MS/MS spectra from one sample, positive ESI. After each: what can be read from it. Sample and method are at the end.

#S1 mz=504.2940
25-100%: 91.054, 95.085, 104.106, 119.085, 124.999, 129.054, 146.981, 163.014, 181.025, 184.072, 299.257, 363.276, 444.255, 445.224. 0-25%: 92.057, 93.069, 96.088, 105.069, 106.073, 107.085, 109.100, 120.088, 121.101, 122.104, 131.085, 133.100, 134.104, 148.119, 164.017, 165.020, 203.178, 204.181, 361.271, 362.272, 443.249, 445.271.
Losses from the precursor: C2H8NO4P to 363.276. Low-mass fragments fit 133.100 C10H13+, 131.085 C10H11+, 129.054 C6H9O3+, 121.101 C9H13+, 119.085 C9H11+, 109.100 C8H13+, 107.085 C8H11+, 105.069 C8H9+, 104.106 C5H14NO+, 95.085 C7H11+, 93.069 C7H9+, 91.054 C7H7+. Often a marker: 104.106 (choline), 91.054 (benzyl or tropylium); isomers are possible. Formula: undetermined. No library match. RT = 15.8 min

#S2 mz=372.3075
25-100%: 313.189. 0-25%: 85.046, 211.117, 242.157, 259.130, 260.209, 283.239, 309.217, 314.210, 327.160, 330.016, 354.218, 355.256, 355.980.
Ion formula probably C21H42NO4+. Some main peaks are unassigned, so the spectrum may be mixed. RT = 16.4 min

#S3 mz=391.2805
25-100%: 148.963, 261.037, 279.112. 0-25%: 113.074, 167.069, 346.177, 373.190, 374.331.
Ion formula probably C24H39O4+. Some main peaks are unassigned, so the spectrum may be mixed. RT = 17.8 min

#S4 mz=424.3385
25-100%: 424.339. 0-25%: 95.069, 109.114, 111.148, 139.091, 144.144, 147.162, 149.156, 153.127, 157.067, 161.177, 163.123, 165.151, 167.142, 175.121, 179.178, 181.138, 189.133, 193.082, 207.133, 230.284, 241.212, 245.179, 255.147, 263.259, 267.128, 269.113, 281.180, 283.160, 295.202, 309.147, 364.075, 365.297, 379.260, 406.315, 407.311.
Ion formula probably C25H46NO4+. RT = 15.7 min

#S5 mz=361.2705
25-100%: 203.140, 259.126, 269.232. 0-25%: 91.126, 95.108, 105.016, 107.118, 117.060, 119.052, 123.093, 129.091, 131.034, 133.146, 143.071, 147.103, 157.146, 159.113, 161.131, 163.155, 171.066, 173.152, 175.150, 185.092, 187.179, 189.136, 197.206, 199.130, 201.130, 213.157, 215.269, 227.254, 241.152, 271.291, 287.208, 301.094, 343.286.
Ion formula probably C23H37O3+. Some main peaks are unassigned, so the spectrum may be mixed. RT = 15.8 min

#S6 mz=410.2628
25-100%: 256.249, 392.254 [C19H39NO5P+ (H2O lost)]. 0-25%: 238.169, 393.290.
Probably LPE O-14:1, C19H40NO6P, as [M+H]+. A better scan would help confirm this. RT = 16.0 min

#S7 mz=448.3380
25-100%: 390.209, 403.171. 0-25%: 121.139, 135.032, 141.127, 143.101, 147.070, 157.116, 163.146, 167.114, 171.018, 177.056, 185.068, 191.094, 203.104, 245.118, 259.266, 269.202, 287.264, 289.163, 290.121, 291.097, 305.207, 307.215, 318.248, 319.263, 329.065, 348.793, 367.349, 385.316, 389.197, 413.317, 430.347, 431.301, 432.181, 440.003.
Ion formula probably C27H46NO4+. Some main peaks are unassigned, so the spectrum may be mixed. RT = 17.5 min

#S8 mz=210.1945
25-100%: 138.127 [C9H16N+ (C3H8N2 lost)], 153.137 [C9H17N2+ (C3H7N lost)], 210.195 [C12H24N3+ (precursor)]. 0-25%: 96.080 [C6H10N+], 98.096 [C6H12N+], 113.107 [C6H13N2+ (C6H11N lost)], 148.111, 149.119 [C10H15N+•], 150.090, 150.126, 152.106, 153.109, 164.106, 168.075, 168.100, 192.136, 193.168 [C12H21N2+ (NH3 lost)].
Ion C12H24N3+, likely [M+H]+ of C12H23N3; structure open. RT = 15.1 min

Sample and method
Organism: Mus musculus
Study design: Lipidomics of mouse lungs during normal postnatal development, comparing post-natal day 7, day 14 and adult animals. Lipid fractions from a modified Folch extraction were analysed by LC-MS/MS.
Strain: C57BL/6J
Method: LC-MS/MS lipidomics, HSS T3 column, Velos Orbitrap, positive mode
Material: lung
Study: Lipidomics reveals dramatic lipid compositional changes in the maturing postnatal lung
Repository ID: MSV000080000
